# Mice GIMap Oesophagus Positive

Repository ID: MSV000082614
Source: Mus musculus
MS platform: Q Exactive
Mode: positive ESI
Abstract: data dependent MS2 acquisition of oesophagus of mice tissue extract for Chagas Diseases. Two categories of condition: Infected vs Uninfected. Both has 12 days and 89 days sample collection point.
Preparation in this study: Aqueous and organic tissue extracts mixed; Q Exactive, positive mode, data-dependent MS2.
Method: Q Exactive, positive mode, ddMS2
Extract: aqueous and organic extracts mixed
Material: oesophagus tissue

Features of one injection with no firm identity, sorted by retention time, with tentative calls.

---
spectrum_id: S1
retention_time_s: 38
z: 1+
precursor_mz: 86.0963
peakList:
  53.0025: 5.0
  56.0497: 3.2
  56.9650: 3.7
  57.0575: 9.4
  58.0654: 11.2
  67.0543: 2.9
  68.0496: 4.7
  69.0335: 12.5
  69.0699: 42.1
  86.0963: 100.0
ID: Ion C5H12N+, likely [M+H]+ of C5H11N; structure open.
Structure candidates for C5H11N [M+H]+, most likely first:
pentan-2-imine, CCCC(C)=N, p=11%
Piperidine, C1CCNCC1, p=10%
not listed, p=79%
Peak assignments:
56.0497 C3H6N+ (C2H6 lost)
58.0654 C3H8N+ (C2H4 lost)
69.0699 C5H9+ (NH3 lost)
86.0963 C5H12N+ (precursor)

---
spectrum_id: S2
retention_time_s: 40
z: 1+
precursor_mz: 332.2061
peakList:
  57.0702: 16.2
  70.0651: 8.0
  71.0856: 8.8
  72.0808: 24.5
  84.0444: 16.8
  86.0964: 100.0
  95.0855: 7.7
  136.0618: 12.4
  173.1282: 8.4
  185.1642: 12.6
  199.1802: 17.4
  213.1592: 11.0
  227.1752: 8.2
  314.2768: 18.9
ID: Tentative composition C16H30NO6+.
Peak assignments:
57.0702 C4H9+
70.0651 C4H8N+
71.0856 C5H11+
72.0808 C4H10N+
84.0444 C4H6NO+
86.0964 C5H12N+
95.0855 C7H11+

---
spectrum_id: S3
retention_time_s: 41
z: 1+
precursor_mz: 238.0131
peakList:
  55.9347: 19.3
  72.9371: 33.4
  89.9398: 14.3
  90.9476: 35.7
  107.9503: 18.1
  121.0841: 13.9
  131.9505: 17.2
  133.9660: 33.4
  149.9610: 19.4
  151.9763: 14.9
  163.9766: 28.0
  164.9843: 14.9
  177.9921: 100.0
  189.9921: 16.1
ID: Likely inorganic or metal-containing ion.

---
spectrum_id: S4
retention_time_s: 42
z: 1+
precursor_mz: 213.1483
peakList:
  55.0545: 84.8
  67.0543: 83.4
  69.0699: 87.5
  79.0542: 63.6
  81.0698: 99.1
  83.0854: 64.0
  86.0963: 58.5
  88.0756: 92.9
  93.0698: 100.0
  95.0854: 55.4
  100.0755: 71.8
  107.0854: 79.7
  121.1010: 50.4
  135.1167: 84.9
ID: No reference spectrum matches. No confident formula. Low-mass fragments fit 135.1167 C10H15+, 121.1010 C9H13+, 107.0854 C8H11+, 95.0854 C7H11+, 93.0698 C7H9+, 83.0854 C6H11+, 81.0698 C6H9+, 79.0542 C6H7+, 69.0699 C5H9+, 67.0543 C5H7+, 55.0545 C4H7+.

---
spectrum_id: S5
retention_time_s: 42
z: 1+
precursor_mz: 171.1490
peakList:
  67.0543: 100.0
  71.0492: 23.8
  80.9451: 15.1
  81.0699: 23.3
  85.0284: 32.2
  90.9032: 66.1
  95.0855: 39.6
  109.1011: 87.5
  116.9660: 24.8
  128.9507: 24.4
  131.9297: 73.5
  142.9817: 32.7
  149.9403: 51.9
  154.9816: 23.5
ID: Composition C9H19N2O+; not identified further. This scan alone may not settle the call. Much of the strong signal is not assigned to this ion.

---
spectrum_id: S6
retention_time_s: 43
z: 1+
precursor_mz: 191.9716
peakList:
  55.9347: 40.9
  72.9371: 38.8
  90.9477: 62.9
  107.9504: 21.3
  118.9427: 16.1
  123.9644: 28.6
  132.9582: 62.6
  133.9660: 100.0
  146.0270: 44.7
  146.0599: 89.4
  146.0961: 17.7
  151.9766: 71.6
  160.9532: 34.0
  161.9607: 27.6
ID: Likely inorganic or metal-containing ion.

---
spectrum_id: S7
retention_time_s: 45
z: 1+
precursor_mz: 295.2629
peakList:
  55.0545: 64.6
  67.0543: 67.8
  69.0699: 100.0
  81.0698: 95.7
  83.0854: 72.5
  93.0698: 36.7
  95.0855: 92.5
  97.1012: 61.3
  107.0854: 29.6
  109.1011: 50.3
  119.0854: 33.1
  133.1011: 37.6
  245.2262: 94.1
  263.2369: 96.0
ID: Tentatively the lipid FA 18:1;O methyl ester (C19H36O3, [M+H-H2O]+).
Peak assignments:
55.0545 C4H7+
67.0543 C5H7+
69.0699 C5H9+
81.0698 C6H9+
83.0854 C6H11+
93.0698 C7H9+
95.0855 C7H11+
97.1012 C7H13+
107.0854 C8H11+
109.1011 C8H13+
119.0854 C9H11+
133.1011 C10H13+
245.2262 C18H29+ (CH6O2 lost)
263.2369 C18H31O+ (CH4O lost)

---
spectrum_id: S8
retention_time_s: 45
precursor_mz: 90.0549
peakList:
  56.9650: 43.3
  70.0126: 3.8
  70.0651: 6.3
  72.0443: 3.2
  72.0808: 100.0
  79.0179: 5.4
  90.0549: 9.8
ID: Composition C3H8NO2+; not identified further. Much of the strong signal is not assigned to this ion.

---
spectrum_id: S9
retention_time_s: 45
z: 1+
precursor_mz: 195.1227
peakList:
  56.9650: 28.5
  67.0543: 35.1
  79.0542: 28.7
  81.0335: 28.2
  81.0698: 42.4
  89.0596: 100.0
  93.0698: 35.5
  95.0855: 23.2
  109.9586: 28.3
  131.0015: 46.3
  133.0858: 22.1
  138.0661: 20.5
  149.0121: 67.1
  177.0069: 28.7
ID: Tentative composition C8H19O5+.
Peak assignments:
67.0543 C5H7+
79.0542 C6H7+
81.0335 C5H5O+
81.0698 C6H9+
89.0596 C4H9O2+
93.0698 C7H9+
95.0855 C7H11+
133.0858 C6H13O3+ (C2H6O2 lost)

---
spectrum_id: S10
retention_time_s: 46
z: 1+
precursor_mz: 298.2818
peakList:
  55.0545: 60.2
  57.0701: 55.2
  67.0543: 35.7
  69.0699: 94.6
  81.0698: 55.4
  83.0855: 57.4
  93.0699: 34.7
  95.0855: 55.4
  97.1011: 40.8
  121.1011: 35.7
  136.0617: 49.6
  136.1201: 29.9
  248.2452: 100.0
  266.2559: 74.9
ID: Composition C19H37O2+; not identified further. What was isolated is the M+1 isotope of that ion.

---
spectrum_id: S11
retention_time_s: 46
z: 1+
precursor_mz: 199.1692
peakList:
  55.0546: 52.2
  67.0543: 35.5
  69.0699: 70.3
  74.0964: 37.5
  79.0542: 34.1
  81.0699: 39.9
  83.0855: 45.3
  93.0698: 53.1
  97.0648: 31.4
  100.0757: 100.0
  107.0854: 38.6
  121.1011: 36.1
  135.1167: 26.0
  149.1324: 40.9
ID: Ion C12H23O2+, likely [M+H]+ of C12H22O2; structure open.
Peak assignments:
55.0546 C4H7+
67.0543 C5H7+
69.0699 C5H9+
79.0542 C6H7+
81.0699 C6H9+
83.0855 C6H11+
93.0698 C7H9+
97.0648 C6H9O+
107.0854 C8H11+ (C4H12O2 lost)
121.1011 C9H13+ (C3H10O2 lost)
135.1167 C10H15+ (C2H8O2 lost)
149.1324 C11H17+ (CH6O2 lost)

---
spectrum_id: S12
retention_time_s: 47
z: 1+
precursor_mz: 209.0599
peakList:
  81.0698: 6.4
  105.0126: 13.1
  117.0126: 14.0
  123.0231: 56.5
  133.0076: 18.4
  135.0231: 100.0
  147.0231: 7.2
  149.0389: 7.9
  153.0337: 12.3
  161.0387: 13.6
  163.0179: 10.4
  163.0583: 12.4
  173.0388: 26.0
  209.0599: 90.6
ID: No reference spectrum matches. Formula candidates: C14H9O2+, score 0.88. Losses from the precursor: 2 H2O to 173.0388, C2H6O to 163.0179.

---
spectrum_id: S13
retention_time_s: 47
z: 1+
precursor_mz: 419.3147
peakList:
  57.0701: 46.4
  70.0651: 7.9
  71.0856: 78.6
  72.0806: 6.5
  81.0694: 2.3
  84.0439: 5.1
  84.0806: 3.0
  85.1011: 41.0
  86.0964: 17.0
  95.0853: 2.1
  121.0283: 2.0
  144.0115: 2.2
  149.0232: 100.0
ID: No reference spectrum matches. No confident formula. Low-mass fragments fit 86.0964 C5H12N+, 85.1011 C6H13+, 84.0439 C4H6NO+, 72.0806 C4H10N+, 71.0856 C5H11+, 70.0651 C4H8N+, 57.0701 C4H9+.

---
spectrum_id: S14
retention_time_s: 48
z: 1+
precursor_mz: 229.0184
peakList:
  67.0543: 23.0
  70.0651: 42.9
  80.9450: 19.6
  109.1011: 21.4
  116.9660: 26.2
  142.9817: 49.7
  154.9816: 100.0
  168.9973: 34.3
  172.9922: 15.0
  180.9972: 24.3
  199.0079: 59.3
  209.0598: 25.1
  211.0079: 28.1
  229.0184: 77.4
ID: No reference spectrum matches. No confident formula. Losses from the precursor: H2O to 211.0079, CH2O to 199.0079, C2H4O2 to 168.9973. Low-mass fragments fit 67.0543 C5H7+.

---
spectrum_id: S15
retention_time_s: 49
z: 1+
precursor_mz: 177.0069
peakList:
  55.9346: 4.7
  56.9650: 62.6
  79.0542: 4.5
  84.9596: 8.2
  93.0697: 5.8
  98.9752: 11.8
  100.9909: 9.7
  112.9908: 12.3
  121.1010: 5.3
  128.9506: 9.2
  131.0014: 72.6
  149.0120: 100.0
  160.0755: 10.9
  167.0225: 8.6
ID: Probably not a sample metabolite as such: calcium adduct ion, CaC4H9O5+.
